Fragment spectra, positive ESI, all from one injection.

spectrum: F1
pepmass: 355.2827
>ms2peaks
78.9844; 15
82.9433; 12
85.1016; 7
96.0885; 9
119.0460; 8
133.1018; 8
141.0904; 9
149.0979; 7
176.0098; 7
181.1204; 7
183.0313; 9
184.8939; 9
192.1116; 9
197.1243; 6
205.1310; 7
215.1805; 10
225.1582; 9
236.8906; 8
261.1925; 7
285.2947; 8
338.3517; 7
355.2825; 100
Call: Tentative composition C21H39O4+. This scan alone may not settle the call. Eluted at 6.9 min.

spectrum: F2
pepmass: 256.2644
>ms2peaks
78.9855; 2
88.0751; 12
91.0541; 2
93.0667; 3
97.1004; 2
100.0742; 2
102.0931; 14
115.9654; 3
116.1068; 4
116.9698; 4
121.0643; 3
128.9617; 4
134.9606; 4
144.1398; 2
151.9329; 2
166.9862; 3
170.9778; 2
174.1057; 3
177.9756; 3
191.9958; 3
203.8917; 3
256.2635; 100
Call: Ion formula C16H34NO+; adduct and structure open. This scan alone may not settle the call. Eluted at 6.9 min.

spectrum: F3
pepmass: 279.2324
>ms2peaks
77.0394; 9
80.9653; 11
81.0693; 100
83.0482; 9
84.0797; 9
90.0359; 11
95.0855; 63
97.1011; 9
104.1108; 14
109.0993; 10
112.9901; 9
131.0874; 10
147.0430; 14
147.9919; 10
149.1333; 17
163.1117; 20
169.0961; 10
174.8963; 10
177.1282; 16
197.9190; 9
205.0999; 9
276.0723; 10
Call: Likely formula C18H30O2 ([M+H]+, ion C18H31O2+). (p = 0.86). Eluted at 6.3 min.
Fragment ions: m/z 77.0394 C6H5+ | m/z 81.0693 C6H9+ | m/z 83.0482 C5H7O+ | m/z 95.0855 C7H11+ | m/z 97.1011 C7H13+ | m/z 149.1333 C11H17+ | m/z 163.1117 C11H15O+ | m/z 177.1282 C12H17O+

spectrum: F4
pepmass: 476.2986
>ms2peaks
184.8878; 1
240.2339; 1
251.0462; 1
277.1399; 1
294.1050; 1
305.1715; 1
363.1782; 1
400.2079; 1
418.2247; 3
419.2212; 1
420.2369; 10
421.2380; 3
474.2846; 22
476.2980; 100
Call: Tentative composition C25H43NNaO6+. This scan alone may not settle the call. Eluted at 6.8 min.

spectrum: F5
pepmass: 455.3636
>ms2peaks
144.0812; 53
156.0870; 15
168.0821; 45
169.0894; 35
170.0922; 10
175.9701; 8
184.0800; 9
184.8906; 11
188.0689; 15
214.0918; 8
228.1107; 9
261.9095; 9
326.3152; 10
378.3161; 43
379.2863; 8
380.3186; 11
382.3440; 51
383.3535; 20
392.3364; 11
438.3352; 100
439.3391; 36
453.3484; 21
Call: Tentative composition C29H47N2O2+. (p = 0.80). Eluted at 6.6 min.
Fragment ions: m/z 144.0812 C10H10N+ | m/z 169.0894 C12H11N+• | m/z 378.3161 C27H40N+ (loss of C2H7NO2) | m/z 383.3535 C27H45N+• | m/z 438.3352 C29H44NO2+ (loss of NH3)

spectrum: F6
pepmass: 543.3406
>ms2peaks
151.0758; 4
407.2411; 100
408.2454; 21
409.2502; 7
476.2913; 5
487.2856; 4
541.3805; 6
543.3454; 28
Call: Tentative composition C29H48N2NaO6+. This ion alone may not settle the call. (p = 0.57). Eluted at 6.8 min.
Fragment ions: m/z 151.0758 C9H11O2+ | m/z 543.3454 precursor

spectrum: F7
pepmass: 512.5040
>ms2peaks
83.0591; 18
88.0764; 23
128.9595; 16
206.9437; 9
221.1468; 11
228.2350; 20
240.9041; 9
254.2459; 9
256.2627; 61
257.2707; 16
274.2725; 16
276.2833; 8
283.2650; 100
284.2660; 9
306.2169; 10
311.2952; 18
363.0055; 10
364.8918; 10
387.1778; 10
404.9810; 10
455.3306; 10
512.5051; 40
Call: Tentative composition C32H66NO3+. Eluted at 6.8 min.

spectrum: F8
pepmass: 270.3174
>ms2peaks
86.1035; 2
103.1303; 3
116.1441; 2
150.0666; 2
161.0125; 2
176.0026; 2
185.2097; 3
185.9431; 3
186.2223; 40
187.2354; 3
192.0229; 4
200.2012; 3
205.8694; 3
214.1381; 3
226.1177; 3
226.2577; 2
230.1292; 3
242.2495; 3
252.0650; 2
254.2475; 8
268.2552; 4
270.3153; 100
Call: Ion formula C18H40N+; adduct and structure open. This scan alone may not settle the call. (p = 0.94). Eluted at 6.8 min.
Fragment ions: m/z 116.1441 C7H18N+ | m/z 186.2223 C12H28N+ (loss of C6H12) | m/z 270.3153 precursor

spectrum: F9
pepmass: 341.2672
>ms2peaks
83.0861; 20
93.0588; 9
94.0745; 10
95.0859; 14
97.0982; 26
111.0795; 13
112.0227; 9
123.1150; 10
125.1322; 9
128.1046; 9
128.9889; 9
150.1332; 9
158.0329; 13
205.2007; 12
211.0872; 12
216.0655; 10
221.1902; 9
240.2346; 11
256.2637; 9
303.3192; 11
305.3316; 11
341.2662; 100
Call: Tentative composition C20H37O4+. This scan alone may not settle the call. Eluted at 6.7 min.

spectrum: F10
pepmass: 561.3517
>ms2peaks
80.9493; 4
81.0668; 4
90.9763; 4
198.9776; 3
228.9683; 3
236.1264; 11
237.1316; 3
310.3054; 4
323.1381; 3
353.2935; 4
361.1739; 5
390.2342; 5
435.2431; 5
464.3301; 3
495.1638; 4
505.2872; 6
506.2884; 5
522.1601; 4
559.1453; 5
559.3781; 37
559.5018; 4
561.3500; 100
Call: Tentative composition C29H50N2NaO7+. This scan alone may not settle the call. Eluted at 6.9 min.

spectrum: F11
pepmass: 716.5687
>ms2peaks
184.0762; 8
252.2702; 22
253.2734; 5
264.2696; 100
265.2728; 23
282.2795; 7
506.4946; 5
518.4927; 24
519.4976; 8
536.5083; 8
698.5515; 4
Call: Likely the lipid HexCer 34:1;O3 (C40H77NO9, [M+H]+). (p = 0.71). Eluted at 7.0 min.
Fragment ions: m/z 184.0762 C12H10NO+ | m/z 264.2696 C18H34N+ | m/z 282.2795 C18H36NO+ | m/z 506.4946 C33H64NO2+ | m/z 518.4927 C34H64NO2+

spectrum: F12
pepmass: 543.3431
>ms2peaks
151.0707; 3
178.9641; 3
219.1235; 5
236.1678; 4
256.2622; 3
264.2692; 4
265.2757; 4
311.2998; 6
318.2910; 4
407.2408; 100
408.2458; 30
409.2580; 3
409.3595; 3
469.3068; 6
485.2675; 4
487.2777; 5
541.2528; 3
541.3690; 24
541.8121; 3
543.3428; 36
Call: Ranked ion formulas (unconfirmed): C31H47N2O6+, score 0.14. Eluted at 6.8 min.

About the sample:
Sample origin: Bacteroides stercoris
MS platform: maXis
Preparation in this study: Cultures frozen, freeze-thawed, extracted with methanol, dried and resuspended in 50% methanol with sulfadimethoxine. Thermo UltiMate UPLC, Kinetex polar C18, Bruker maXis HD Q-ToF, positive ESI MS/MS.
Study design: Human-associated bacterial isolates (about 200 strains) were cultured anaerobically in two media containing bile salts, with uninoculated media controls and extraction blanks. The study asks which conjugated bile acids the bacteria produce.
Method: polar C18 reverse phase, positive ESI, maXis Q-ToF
Extract: methanol
Medium: fecal culture medium with bile salts
Material: bacterial culture
Strain: Bacteroides stercoris CC31F
Time: 72 h anaerobic incubation
Study: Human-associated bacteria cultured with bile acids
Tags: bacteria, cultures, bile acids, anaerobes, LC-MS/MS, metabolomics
